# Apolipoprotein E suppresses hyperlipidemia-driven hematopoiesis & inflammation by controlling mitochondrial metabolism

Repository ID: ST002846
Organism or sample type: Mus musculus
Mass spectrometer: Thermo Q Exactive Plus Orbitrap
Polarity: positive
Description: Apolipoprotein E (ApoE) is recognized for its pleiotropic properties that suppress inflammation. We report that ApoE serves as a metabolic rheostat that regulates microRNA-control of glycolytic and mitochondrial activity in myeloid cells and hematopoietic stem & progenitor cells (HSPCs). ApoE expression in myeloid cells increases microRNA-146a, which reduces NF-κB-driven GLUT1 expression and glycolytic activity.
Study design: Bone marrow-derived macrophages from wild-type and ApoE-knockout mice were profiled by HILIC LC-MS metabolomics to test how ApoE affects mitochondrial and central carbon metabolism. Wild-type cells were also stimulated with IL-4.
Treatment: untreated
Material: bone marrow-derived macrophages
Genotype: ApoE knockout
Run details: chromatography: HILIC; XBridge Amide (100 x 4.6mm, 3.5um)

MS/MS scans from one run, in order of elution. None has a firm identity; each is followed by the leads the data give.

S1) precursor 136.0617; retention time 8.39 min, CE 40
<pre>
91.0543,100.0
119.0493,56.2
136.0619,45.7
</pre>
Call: Ion formula C5H6N5+; adduct and structure open. Some main peaks are unassigned, so the spectrum may be mixed. The spectrum may be mixed.

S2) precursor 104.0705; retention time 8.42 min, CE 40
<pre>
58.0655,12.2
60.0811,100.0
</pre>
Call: Ion C4H10NO2+, likely [M+H]+ of C4H9NO2; structure open. Confidence 0.74. The spectrum may be mixed.
Peak assignments: 58.0655: C3H8N+; 60.0811: C3H10N+

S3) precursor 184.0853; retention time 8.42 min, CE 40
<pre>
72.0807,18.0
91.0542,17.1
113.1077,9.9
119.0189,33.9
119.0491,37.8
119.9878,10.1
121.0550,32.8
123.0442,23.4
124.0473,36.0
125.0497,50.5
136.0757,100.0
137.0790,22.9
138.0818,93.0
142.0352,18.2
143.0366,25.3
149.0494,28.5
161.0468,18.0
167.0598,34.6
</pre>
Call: Losses from the precursor: NH3 to 167.0598. Low-mass fragments fit 136.0757 C8H10NO+, 123.0442 C7H7O2+, 91.0542 C7H7+, 72.0807 C4H10N+. Possible markers: 136.0757 (tyrosine immonium), 91.0542 (benzyl or tropylium). No formula scored well. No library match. The spectrum may be mixed.

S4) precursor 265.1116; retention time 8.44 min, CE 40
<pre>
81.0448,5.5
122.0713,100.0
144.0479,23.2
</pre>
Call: Ion formula C12H17N4OS+; adduct and structure open. Likely class: Diazines. Confidence 1.00.
Peak assignments: 81.0448: C4H5N2+; 122.0713: C6H8N3+; 144.0479: C6H10NOS+

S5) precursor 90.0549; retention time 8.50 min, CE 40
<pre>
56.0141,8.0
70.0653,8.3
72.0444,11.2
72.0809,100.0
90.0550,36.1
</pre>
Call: Ion formula C3H8NO2+; adduct and structure open.

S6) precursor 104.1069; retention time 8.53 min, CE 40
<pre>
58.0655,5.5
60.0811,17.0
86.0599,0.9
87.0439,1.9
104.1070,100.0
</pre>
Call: Tentatively Choline, C[N+](C)(C)CCO (C5H14NO, [M]+). Likely class: Organonitrogen compounds. Confidence 0.61.
Peak assignments: 58.0655: C3H8N+; 60.0811: C3H10N+; 104.1070: C5H14NO+ (precursor)
Possible structures for C5H14NO [M]+ (probability): Choline, C[N+](C)(C)CCO 0.61; something else 0.39

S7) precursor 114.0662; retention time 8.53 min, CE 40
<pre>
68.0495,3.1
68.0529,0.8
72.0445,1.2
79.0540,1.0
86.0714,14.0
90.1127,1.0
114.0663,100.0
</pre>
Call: Tentatively Creatinine, CN1CC(=O)NC1=N (C4H7N3O, [M+H]+). Likely class: Carboxylic acids and derivatives. Confidence 0.57.
Peak assignments: 72.0445: C3H6NO+; 86.0714: C3H8N3+; 114.0663: C4H8N3O+ (precursor)
Possible structures (probability): Creatinine, CN1CC(=O)NC1=N as [M+H]+ 0.57; Creatine, CN(CC(=O)O)C(=N)N as [M+H-H2O]+ 0.05; something else 0.38

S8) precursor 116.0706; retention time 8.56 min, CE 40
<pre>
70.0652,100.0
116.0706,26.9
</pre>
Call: Likely Proline, O=C(O)C1CCCN1 or a close isomer (C5H9NO2, [M+H]+). Likely class: Carboxylic acids and derivatives. Confidence 0.84.
Peak assignments: 70.0652: C4H8N+; 116.0706: C5H10NO2+ (precursor)
Possible structures for C5H9NO2 [M+H]+ (probability): Proline, O=C(O)C1CCCN1 0.49; something else 0.51

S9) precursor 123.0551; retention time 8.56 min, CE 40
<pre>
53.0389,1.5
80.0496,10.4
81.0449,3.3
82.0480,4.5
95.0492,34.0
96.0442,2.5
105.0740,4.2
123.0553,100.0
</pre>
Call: Ion formula C6H7N2O+; adduct and structure open. The spectrum may be mixed.

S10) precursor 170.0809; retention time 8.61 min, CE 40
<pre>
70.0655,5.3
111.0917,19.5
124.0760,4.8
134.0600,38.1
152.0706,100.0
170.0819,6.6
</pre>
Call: Likely pyridoxine, Cc1ncc(CO)c(CO)c1O or a close isomer (C8H11NO3, [M+H]+). Likely class: Pyridines and derivatives. Confidence 0.85. The spectrum may be mixed.
Peak assignments: 70.0655: C4H8N+; 124.0760: C7H10NO+; 134.0600: C8H8NO+; 152.0706: C8H10NO2+; 170.0819: C8H12NO3+ (precursor)
Possible structures for C8H11NO3 [M+H]+ (probability): pyridoxine, Cc1ncc(CO)c(CO)c1O 0.46; something else 0.54

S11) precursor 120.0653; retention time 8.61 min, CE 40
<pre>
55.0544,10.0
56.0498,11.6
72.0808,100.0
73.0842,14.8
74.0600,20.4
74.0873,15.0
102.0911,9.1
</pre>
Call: Ion C4H10NO3+, likely [M+H]+ of C4H9NO3; structure open. The spectrum may be mixed.

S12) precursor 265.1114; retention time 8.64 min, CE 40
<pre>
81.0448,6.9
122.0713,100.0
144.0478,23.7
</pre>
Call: Ion formula C12H17N4OS+; adduct and structure open. Likely class: Diazines. Confidence 1.00.
Peak assignments: 81.0448: C4H5N2+; 122.0713: C6H8N3+; 144.0478: C6H10NOS+

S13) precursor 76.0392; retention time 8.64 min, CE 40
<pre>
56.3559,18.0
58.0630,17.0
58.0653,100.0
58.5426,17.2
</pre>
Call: Ion formula probably C2H6NO2+. A better scan would help confirm this. Some main peaks are unassigned, so the spectrum may be mixed.

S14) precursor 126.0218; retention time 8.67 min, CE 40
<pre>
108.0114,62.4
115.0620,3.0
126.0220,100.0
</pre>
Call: Ion C2H8NO3S+, likely [M+H]+ of C2H7NO3S; structure open. Confidence 0.78.
Peak assignments: 108.0114: C2H6NO2S+; 126.0220: C2H8NO3S+ (precursor)
Possible structures for C2H7NO3S [M+H]+ (probability): Taurine, NCCS(=O)(=O)O 0.48; something else 0.52

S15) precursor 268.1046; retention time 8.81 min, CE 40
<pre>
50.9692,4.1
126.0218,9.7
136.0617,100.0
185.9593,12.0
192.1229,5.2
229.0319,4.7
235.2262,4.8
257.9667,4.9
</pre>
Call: Tentatively Adenosine, Nc1ncnc2c1ncn2C1OC(CO)C(O)C1O or a related isomer (C10H13N5O4, [M+H]+). A better scan would help confirm this. Confidence 0.56. The spectrum may be mixed.
Peak assignments: 136.0617: C5H6N5+
Possible structures for C10H13N5O4 [M+H]+ (probability): Adenosine, Nc1ncnc2c1ncn2C1OC(CO)C(O)C1O 0.25; something else 0.75

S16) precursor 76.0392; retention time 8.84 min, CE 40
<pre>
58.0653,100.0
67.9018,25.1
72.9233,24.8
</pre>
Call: Ion formula probably C2H6NO2+. Some main peaks are unassigned, so the spectrum may be mixed.

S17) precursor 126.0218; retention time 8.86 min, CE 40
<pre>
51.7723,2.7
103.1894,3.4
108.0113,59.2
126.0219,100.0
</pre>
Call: Ion C2H8NO3S+, likely [M+H]+ of C2H7NO3S; structure open. A better scan would help confirm this. Confidence 0.76.
Peak assignments: 108.0113: C2H6NO2S+; 126.0219: C2H8NO3S+ (precursor)
Possible structures for C2H7NO3S [M+H]+ (probability): Taurine, NCCS(=O)(=O)O 0.43; something else 0.57

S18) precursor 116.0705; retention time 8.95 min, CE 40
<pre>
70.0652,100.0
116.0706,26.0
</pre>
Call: Ion C5H10NO2+, likely [M+H]+ of C5H9NO2; structure open. Likely class: Carboxylic acids and derivatives. A better scan would help confirm this. Confidence 0.89.
Peak assignments: 70.0652: C4H8N+; 116.0706: C5H10NO2+ (precursor)
Possible structures for C5H9NO2 [M+H]+ (probability): Proline, O=C(O)C1CCCN1 0.31; Allylglycine, C=CCC(N)C(=O)O 0.05; something else 0.64

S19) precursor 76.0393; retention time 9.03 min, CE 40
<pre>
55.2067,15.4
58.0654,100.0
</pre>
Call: Ion formula probably C2H6NO2+. A better scan would help confirm this. Some main peaks are unassigned, so the spectrum may be mixed.

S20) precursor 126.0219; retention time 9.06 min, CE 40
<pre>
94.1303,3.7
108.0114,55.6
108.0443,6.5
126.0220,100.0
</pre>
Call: Ion C2H8NO3S+, likely [M+H]+ of C2H7NO3S; structure open. Confidence 0.80.
Peak assignments: 108.0114: C2H6NO2S+; 126.0220: C2H8NO3S+ (precursor)
Possible structures for C2H7NO3S [M+H]+ (probability): Taurine, NCCS(=O)(=O)O 0.48; something else 0.52

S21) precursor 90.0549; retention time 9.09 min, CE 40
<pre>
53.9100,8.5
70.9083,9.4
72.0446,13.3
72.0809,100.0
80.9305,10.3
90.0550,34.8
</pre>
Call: Ion formula probably C3H8NO2+. Some main peaks are unassigned, so the spectrum may be mixed.

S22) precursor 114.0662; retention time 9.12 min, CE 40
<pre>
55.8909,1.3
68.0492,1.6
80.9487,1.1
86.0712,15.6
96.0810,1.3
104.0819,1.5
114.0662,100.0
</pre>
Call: Ion formula C4H8N3O+; adduct and structure open. Likely class: Carboxylic acids and derivatives. Confidence 1.00.
Peak assignments: 86.0712: C3H8N3+; 114.0662: C4H8N3O+ (precursor)
Possible structures (probability): Creatine, CN(CC(=O)O)C(=N)N as [M+H-H2O]+ 0.30; Creatinine, CN1CC(=O)NC1=N as [M+H]+ 0.11; something else 0.59

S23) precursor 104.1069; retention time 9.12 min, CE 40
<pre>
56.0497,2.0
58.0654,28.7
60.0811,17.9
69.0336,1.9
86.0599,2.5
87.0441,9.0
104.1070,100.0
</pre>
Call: Likely Choline, C[N+](C)(C)CCO or a close isomer (C5H14NO, [M]+). Likely class: Organonitrogen compounds. Confidence 0.80. The spectrum may be mixed.
Peak assignments: 56.0497: C3H6N+; 58.0654: C3H8N+; 60.0811: C3H10N+; 104.1070: C5H14NO+ (precursor)
Possible structures for C5H14NO [M]+ (probability): Choline, C[N+](C)(C)CCO 0.47; something else 0.53

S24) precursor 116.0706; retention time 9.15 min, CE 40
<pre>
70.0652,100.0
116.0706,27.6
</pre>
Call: Ion C5H10NO2+, likely [M+H]+ of C5H9NO2; structure open. Likely class: Carboxylic acids and derivatives. A better scan would help confirm this. Confidence 0.87.
Peak assignments: 70.0652: C4H8N+; 116.0706: C5H10NO2+ (precursor)
Possible structures for C5H9NO2 [M+H]+ (probability): Proline, O=C(O)C1CCCN1 0.42; Allylglycine, C=CCC(N)C(=O)O 0.03; something else 0.55

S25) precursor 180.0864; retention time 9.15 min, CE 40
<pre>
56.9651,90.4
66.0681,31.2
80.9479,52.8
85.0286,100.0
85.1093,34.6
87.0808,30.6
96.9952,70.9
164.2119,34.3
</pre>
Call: Ion formula C6H14NO5+; adduct and structure open. A better scan would help confirm this.
